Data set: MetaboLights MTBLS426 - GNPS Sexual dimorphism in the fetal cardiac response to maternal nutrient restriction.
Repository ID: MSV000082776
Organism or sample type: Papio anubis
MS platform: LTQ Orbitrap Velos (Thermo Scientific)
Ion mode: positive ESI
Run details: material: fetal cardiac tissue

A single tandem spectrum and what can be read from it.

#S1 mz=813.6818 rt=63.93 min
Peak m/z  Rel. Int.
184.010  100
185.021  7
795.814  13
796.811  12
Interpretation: Best ion formula, uncertain: C47H94N2O6P+.
